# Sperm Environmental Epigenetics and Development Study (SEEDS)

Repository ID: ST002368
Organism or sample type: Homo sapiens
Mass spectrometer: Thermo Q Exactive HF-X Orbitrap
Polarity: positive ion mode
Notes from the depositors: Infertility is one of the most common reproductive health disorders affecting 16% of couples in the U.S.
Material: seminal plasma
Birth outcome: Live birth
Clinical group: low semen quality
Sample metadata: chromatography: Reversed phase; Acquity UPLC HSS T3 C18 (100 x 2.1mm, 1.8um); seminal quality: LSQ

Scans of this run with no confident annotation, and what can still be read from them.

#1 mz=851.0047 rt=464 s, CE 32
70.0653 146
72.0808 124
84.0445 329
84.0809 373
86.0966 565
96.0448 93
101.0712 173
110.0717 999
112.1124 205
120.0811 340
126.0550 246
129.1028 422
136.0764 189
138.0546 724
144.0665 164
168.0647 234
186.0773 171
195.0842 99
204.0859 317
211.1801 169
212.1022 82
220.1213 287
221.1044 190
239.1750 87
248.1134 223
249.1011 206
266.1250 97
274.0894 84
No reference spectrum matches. Formula: undetermined. Low-mass fragments fit 129.1028 C6H13N2O+, 120.0811 C8H10N+, 110.0717 C5H8N3+, 86.0966 C5H12N+, 84.0809 C5H10N+. The spectrum may be mixed.

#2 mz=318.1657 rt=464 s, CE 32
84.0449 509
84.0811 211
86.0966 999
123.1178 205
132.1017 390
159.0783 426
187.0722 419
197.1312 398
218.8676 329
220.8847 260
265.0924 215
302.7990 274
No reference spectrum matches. Formula: undetermined. Low-mass fragments fit 132.1017 C6H14NO2+, 86.0966 C5H12N+, 84.0811 C5H10N+, 84.0449 C4H6NO+.

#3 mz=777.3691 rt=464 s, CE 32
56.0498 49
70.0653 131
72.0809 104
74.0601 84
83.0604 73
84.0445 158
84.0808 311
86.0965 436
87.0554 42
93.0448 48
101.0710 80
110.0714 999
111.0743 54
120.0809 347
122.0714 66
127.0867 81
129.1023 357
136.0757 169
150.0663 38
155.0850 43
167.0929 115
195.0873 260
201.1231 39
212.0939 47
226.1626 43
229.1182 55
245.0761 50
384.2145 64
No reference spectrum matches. Formula: undetermined. Low-mass fragments fit 129.1023 C6H13N2O+, 120.0809 C8H10N+, 110.0714 C5H8N3+, 86.0965 C5H12N+, 84.0808 C5H10N+. The spectrum may be mixed.
